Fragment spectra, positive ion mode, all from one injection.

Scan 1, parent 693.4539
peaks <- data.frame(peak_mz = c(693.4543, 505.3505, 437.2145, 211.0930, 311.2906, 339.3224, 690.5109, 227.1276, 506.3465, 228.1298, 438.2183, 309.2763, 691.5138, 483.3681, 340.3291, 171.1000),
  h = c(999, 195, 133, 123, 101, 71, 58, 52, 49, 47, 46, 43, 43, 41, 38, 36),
  label = c("C37H66NaO10+ precursor", NA, "C21H34NaO8+", "C9H16NaO4+", "C20H39O2+", "C22H43O2+", NA, NA, NA, NA, NA, NA, NA, NA, NA, NA))
Result: Best ion formula, uncertain: C37H66NaO10+. Observed at 11.2 min.

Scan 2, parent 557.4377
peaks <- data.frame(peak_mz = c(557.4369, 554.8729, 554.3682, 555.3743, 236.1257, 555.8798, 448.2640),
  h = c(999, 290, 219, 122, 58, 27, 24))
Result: Best ion formula, uncertain: C30H62NaO7+. Another ion of the same compound would help confirm this. Observed at 11.3 min.

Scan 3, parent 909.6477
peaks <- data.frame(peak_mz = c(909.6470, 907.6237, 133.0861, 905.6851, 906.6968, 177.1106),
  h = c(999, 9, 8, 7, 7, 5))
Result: Best ion formula, uncertain: C46H94NaO15+. Another ion of the same compound would help confirm this. Observed at 11.4 min.

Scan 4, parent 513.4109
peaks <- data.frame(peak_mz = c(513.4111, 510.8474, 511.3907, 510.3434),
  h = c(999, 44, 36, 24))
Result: Composition C28H58NaO6+; not identified further. Another ion of the same compound would help confirm this. Observed at 11.4 min.

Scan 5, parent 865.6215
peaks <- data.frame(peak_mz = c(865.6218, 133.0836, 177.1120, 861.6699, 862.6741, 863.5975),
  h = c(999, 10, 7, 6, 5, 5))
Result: Best ion formula, uncertain: C44H90NaO14+. Another ion of the same compound would help confirm this. Observed at 11.4 min.

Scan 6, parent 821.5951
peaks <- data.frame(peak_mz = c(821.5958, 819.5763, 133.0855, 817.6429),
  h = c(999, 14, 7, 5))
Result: Composition C42H86NaO13+; not identified further. Another ion of the same compound would help confirm this. Observed at 11.4 min.

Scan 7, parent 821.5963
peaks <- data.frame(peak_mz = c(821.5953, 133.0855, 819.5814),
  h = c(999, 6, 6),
  label = c("C42H86NaO13+ precursor", "C6H13O3+", NA))
Result: Best ion formula, uncertain: C42H86NaO13+. Confidence 0.54. Observed at 11.4 min.
Chance of each structure for C42H86O13 [M+Na]+: 0.13 CCCCCCCCCCCCCCCCCCOCCOCCOCCOCCOCCOCCOCCOCCOCCOCCOCCOCCO; 0.07 CCCCCCCCCCCCOCC(C)OCC(C)OCC(C)OCC(C)OCC(C)OCC(C)OCCOCCOCCOCCOCCOCCO; 0.80 not listed

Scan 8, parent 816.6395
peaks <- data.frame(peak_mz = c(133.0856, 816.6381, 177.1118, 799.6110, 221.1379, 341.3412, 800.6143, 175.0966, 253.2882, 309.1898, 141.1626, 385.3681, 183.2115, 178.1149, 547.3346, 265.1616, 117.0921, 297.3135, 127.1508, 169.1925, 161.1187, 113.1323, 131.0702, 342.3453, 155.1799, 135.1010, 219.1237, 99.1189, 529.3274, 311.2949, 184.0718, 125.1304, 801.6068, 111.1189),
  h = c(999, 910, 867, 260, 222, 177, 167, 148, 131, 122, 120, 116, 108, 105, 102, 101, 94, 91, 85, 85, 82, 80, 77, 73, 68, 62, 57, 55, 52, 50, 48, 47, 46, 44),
  label = c("C6H13O3+", "C42H90NO13+ precursor", "C8H17O4+", "C42H87O13+ (NH3 lost)", "C10H21O5+", "C22H45O2+", "C41H86NO13+ (CH4 lost)", "C8H15O4+", "C18H37+", "C14H29O7+", "C10H21+", "C24H49O3+", "C13H27+", NA, "C24H51O13+", NA, "C6H13O2+", "C20H41O+", NA, NA, "C8H17O3+", "C8H17+", "C6H11O3+", NA, "C11H23+", "C6H15O3+", "C10H19O5+", NA, NA, "C20H39O2+", NA, NA, NA, NA))
Result: Tentatively CCCCCCCCCCCCCCCCCCOCCOCCOCCOCCOCCOCCOCCOCCOCCOCCOCCOCCO or a related isomer (C42H86O13, [M+NH4]+). Confidence 0.51. Observed at 11.4 min.
Chance of each structure for C42H86O13 [M+NH4]+: 0.40 CCCCCCCCCCCCCCCCCCOCCOCCOCCOCCOCCOCCOCCOCCOCCOCCOCCOCCO; 0.03 CC(CCC(COCCOCCOCCOCCOCCOCCOCCOCCOCCOCCOCCOCCO)C(C)CC(C)(C)C)CC(C)(C)C; 0.57 not listed

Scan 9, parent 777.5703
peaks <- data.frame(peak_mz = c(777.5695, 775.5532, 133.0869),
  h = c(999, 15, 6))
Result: Composition C40H82NaO12+; not identified further. Another ion of the same compound would help confirm this. Observed at 11.5 min.

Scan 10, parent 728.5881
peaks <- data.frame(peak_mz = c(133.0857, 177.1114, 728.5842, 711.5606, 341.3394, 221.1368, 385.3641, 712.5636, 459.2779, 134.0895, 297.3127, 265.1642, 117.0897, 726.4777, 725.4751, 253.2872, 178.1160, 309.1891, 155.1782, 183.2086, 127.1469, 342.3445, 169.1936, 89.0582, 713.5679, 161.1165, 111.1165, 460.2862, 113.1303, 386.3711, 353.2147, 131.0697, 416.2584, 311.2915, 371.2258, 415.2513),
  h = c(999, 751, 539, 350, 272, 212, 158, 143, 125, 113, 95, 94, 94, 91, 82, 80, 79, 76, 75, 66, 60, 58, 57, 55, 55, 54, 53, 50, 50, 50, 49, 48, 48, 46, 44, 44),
  label = c(NA, NA, "C38H82NO11+ precursor", "C38H79O11+ (NH3 lost)", "C22H45O2+", NA, "C24H49O3+", NA, "C20H43O11+", NA, "C20H41O+", "C12H25O6+", "C6H13O2+", NA, NA, "C18H37+", NA, "C14H29O7+", "C11H23+", "C13H27+", "C9H19+", NA, "C12H25+", NA, NA, "C8H17O3+", "C8H15+", NA, NA, NA, NA, "C6H11O3+", NA, "C20H39O2+", NA, "C18H39O10+"))
Result: Tentatively CCCCCCCCCCCCCCCCCCOCCOCCOCCOCCOCCOCCOCCOCCOCCOCCO or a related isomer (C38H78O11, [M+NH4]+). Likely class: Organooxygen compounds. Confidence 0.52. Observed at 11.5 min.
Chance of each structure for C38H78O11 [M+NH4]+: 0.38 CCCCCCCCCCCCCCCCCCOCCOCCOCCOCCOCCOCCOCCOCCOCCOCCO; 0.62 not listed

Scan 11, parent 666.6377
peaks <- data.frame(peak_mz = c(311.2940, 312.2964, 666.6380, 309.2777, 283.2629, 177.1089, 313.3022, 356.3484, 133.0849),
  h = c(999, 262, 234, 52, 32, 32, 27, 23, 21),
  label = c("C20H39O2+", NA, "C42H84NO4+ precursor", "C20H37O2+", NA, NA, NA, NA, NA))
Result: Best ion formula, uncertain: C42H84NO4+. Confidence 0.64. Observed at 11.5 min.
Chance of each structure for C42H84NO4 [M]+: 0.30 dimethylbis[2-(octadecanoyloxy)ethyl]azanium, CCCCCCCCCCCCCCCCCC(=O)OCC[N+](C)(C)CCOC(=O)CCCCCCCCCCCCCCCCC; 0.70 not listed

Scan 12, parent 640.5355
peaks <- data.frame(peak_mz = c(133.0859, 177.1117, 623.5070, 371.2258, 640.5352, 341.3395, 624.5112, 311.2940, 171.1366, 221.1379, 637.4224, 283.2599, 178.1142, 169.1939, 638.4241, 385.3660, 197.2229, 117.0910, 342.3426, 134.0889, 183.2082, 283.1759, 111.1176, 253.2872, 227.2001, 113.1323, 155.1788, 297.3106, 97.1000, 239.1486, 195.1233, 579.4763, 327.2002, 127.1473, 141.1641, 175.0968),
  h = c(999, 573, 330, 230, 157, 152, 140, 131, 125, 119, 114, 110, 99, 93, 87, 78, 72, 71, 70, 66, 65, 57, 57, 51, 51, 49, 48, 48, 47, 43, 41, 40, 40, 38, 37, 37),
  label = c(NA, NA, "C34H71O9+ (NH3 lost)", "C16H35O9+", "C34H74NO9+ precursor", "C22H45O2+", NA, "C20H39O2+", "C10H19O2+", NA, NA, "C18H35O2+", NA, "C12H25+", NA, NA, NA, "C6H13O2+", NA, NA, NA, "C12H27O7+", "C8H15+", "C18H37+", "C14H27O2+", "C8H17+", "C11H23+", NA, "C7H13+", "C10H23O6+", "C8H19O5+", "C32H67O8+ (C2H7NO lost)", "C14H31O8+", NA, NA, NA))
Result: Tentatively CCCCCCCCCCCCCCCCCCOCCOCCOCCOCCOCCOCCOCCOCCO or a related isomer (C34H70O9, [M+NH4]+). Confidence 0.51. Observed at 11.6 min.
Chance of each structure for C34H70O9 [M+NH4]+: 0.51 CCCCCCCCCCCCCCCCCCOCCOCCOCCOCCOCCOCCOCCOCCO; 0.49 not listed

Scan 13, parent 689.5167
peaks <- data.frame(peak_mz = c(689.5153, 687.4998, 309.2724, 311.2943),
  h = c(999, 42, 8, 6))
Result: Composition C36H74NaO10+; not identified further. Another ion of the same compound would help confirm this. Observed at 11.6 min.

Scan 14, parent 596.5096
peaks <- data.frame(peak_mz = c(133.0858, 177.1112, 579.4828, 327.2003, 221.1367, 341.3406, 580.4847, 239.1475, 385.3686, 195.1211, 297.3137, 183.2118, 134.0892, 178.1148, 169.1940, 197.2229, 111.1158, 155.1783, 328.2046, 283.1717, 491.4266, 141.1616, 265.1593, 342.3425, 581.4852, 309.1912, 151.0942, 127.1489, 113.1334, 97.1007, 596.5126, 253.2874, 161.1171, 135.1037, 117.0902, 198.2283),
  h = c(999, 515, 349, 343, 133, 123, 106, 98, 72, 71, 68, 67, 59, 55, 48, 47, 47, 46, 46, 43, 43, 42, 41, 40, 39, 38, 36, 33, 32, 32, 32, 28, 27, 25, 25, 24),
  label = c(NA, NA, "C32H67O8+ (NH3 lost)", "C14H31O8+", NA, NA, NA, "C10H23O6+", NA, "C8H19O5+", "C20H41O+", "C13H27+", NA, NA, "C12H25+", NA, "C8H15+", "C11H23+", NA, NA, "C28H59O6+", NA, NA, NA, NA, NA, NA, NA, NA, NA, "C32H70NO8+ precursor", NA, NA, NA, NA, NA))
Result: Tentatively CCCCCCCCCCCCCCCCCCOCCOCCOCCOCCOCCOCCOCCO or a related isomer (C32H66O8, [M+NH4]+). Likely class: Organooxygen compounds. Confidence 0.52. Observed at 11.6 min.
Chance of each structure for C32H66O8 [M+NH4]+: 0.52 CCCCCCCCCCCCCCCCCCOCCOCCOCCOCCOCCOCCOCCO; 0.48 not listed

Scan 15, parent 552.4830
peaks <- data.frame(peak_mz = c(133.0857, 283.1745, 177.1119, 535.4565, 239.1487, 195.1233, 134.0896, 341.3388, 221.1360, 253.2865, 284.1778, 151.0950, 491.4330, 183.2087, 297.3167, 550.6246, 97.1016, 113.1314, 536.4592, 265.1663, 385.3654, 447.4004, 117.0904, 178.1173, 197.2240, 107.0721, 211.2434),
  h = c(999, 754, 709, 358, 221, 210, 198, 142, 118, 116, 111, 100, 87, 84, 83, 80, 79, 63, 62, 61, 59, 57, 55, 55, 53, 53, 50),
  label = c(NA, "C12H27O7+", NA, "C30H63O7+ (NH3 lost)", "C10H23O6+", "C8H19O5+", NA, NA, NA, "C18H37+", NA, "C6H15O4+", "C28H59O6+ (C2H7NO lost)", "C13H27+", "C20H41O+", NA, "C7H13+", "C8H17+", NA, "C12H25O6+", NA, "C26H55O5+", "C6H13O2+", NA, "C14H29+", NA, "C15H31+"))
Result: Tentatively CCCCCCCCCCCCCCCCCCOCCOCCOCCOCCOCCOCCO or a related isomer (C30H62O7, [M+NH4]+). Likely class: Organooxygen compounds. Confidence 0.51. Observed at 11.6 min.
Chance of each structure for C30H62O7 [M+NH4]+: 0.41 CCCCCCCCCCCCCCCCCCOCCOCCOCCOCCOCCOCCO; 0.59 not listed

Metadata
Source given for the study: Homo sapiens
Instrument: maXis
Preparation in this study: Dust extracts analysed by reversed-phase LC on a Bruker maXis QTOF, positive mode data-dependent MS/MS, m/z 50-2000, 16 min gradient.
Health: no asthma
Material: child mattress dust
Study: Mattress Dust
Repository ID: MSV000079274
